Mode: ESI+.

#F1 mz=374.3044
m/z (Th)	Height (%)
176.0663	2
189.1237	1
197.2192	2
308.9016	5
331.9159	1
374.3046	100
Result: Composition C22H41NNaO2+; not identified further. This ion alone may not settle the call. Observed at 2.4 min. CE 25.

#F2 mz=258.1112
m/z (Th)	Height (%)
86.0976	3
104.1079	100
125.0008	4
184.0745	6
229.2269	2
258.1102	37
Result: Small ions: 104.1079 C5H14NO+. Possible markers: 104.1079 (choline). Ranked ion formulas (unconfirmed): C8H21NO6P+ (76% of fragment height). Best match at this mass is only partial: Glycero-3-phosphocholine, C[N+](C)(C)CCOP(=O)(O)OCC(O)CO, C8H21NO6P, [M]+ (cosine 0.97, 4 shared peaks). Observed at 2.4 min. CE 25.

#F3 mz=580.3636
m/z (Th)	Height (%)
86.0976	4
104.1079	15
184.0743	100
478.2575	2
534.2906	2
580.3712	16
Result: Likely formula C28H54NO9P ([M+H]+, ion C28H55NO9P+). Class: Glycerophospholipids. Observed at 2.4 min. CE 25.

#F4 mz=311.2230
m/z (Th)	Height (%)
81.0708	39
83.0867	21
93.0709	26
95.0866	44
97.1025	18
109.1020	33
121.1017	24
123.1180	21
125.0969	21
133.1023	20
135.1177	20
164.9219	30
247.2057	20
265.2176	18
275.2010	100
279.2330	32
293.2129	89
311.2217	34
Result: Mass differences fit H2O to 293.2129, CH2O2 to 265.2176. Composition C18H31O4+; not identified further. Observed at 2.4 min. CE 25.

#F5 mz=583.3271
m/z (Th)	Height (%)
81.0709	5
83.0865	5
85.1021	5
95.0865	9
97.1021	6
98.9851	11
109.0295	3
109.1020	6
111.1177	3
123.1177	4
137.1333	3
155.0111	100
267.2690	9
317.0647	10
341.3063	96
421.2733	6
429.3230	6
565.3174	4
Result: Probably LPI 18:0, C27H53O12P, as [M+H-H2O]+. Observed at 2.4 min. CE 25.

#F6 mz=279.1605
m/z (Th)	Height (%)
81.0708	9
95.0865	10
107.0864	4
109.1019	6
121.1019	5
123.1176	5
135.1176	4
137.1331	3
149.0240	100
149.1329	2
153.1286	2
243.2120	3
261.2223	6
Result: Likely formula C16H22O4 ([M+H]+, ion C16H23O4+). Class: Benzene and substituted derivatives. The spectrum may be mixed. Observed at 2.4 min. CE 25.
Possible structures for C16H22O4 [M+H]+ (probability): Dibutyl phthalate, CCCCOC(=O)c1ccccc1C(=O)OCCCC 30%; Diisobutyl phthalate, CC(C)COC(=O)c1ccccc1C(=O)OCC(C)C 6%; not listed 64%

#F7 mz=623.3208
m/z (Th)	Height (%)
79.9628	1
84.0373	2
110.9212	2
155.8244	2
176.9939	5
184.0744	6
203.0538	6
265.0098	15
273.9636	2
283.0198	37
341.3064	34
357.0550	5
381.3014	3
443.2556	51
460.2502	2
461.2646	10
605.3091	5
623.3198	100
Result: Probably LPI 18:0, C27H53O12P, as [M+Na]+. Observed at 2.4 min. CE 25.

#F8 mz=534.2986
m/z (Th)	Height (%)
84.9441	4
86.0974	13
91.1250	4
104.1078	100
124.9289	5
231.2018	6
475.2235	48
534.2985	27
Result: Probably LPC 16:0, C24H50NO7P, as [M+K]+. This ion alone may not settle the call. Observed at 2.4 min. CE 25.

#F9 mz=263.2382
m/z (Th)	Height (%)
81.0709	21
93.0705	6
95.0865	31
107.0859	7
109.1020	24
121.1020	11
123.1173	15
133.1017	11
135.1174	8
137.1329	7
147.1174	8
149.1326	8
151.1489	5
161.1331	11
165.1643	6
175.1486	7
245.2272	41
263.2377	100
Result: Composition C18H31O+; not identified further. Class: Fatty Acyls. Observed at 2.4 min. CE 25.

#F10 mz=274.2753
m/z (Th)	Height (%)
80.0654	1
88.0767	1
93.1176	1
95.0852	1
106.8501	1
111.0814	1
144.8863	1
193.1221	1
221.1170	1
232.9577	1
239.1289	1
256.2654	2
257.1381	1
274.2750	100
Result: Mass differences fit H2O to 256.2654. Composition C16H36NO2+; not identified further. Observed at 2.4 min. CE 25.

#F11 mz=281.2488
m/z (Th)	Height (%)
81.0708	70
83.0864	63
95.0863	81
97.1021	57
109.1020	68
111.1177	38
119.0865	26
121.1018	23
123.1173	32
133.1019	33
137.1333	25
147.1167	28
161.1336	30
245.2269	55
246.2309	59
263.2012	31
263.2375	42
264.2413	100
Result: Composition C18H33O2+; not identified further. The spectrum may be mixed. Observed at 2.4 min. CE 25.

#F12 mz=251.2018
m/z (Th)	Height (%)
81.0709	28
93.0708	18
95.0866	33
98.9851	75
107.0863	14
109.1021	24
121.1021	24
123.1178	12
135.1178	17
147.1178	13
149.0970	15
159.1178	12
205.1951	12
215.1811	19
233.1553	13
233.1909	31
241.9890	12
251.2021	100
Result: Mass differences fit H2O to 233.1909, 2 H2O to 215.1811. Composition C16H27O2+; not identified further. Observed at 2.4 min. CE 25.

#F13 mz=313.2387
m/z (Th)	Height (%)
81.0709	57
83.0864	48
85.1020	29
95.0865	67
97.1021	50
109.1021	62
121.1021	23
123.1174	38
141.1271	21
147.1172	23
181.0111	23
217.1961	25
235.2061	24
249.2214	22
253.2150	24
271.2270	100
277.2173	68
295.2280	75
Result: Composition C18H33O4+; not identified further. The spectrum may be mixed. Observed at 2.4 min. CE 25.

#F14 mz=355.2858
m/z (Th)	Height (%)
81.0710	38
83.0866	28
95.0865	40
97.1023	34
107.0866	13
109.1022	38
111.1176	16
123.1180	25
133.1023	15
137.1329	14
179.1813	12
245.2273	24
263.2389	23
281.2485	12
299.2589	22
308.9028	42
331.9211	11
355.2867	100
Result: Composition C21H39O4+; not identified further. Observed at 2.4 min. CE 25.

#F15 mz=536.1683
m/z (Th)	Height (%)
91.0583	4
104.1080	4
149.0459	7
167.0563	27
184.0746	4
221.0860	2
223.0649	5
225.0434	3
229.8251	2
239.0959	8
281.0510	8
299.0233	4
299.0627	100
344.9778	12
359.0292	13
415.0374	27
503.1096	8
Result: Reads as siloxane background ion. Observed at 2.4 min. CE 25.

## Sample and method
Source: Mus musculus
Acquired on: Thermo Q Exactive Plus Orbitrap
Run details: method: positive mode, reversed phase C18; time: 16 weeks; material: liver; treatment: high-fat diet; genotype: LBP overexpression knock-in (LBP KI/KI); chromatography: Reversed phase; ACQUITY UPLC CSH C18 (100 x 2.1mm,1.7um)
Dataset: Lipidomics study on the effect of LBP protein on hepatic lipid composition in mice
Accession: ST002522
